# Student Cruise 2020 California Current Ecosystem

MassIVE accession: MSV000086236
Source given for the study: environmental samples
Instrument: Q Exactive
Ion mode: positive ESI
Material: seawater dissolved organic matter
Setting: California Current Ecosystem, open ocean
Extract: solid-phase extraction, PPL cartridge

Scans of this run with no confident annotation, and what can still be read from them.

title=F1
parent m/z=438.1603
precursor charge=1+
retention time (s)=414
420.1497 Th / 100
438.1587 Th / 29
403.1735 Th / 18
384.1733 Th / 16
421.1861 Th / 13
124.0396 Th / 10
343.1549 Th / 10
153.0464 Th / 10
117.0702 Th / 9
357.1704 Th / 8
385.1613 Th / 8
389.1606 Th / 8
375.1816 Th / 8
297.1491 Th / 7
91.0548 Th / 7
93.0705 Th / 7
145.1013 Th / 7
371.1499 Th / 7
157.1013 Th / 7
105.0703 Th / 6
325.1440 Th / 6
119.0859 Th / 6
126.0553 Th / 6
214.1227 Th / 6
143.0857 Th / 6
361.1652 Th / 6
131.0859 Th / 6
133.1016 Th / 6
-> By mass alone: 157.1013 C12H13+, 143.0857 C11H11+, 131.0859 C10H11+, 126.0553 C6H8NO2+, 124.0396 C6H6NO2+, 119.0859 C9H11+, 117.0702 C9H9+, 105.0703 C8H9+, 93.0705 C7H9+, 91.0548 C7H7+.

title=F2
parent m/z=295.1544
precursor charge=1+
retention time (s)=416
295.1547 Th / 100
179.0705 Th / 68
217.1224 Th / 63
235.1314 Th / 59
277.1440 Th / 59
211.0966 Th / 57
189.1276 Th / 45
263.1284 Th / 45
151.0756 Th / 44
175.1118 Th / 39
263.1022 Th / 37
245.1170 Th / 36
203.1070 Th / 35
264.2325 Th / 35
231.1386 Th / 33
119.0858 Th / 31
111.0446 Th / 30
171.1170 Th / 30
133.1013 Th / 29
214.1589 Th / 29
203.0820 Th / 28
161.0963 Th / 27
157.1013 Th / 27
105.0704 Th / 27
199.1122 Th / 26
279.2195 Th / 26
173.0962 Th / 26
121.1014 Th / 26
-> Ion C16H23O5+, likely [M+H]+ of C16H22O5; structure open.
Annotated peaks: 295.1547 precursor | 277.1440 C16H21O4+ | 263.1284 C15H19O4+ | 231.1386 C15H19O2+ | 217.1224 C14H17O2+ | 211.0966 C11H15O4+ | 203.1070 C13H15O2+ | 199.1122 C14H15O+ | 189.1276 C13H17O+ | 179.0705 C10H11O3+ | 175.1118 C12H15O+ | 173.0962 C12H13O+ | 171.1170 C13H15+ | 161.0963 C11H13O+ | 157.1013 C12H13+ | 151.0756 C9H11O2+ | 121.1014 C9H13+ | 119.0858 C9H11+ | 111.0446 C6H7O2+ | 105.0704 C8H9+

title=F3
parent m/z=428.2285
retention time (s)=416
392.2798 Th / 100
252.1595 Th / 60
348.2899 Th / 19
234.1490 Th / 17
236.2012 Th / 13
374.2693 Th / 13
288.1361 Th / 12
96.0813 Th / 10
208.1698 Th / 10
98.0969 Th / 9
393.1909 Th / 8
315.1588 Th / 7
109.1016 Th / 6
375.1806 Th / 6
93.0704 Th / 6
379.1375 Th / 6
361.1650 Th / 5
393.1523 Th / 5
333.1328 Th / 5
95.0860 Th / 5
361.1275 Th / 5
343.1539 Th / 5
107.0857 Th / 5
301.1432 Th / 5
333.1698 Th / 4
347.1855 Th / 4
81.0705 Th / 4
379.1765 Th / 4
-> Ion formula C21H34NO8+; adduct and structure open. A better scan would help confirm this.
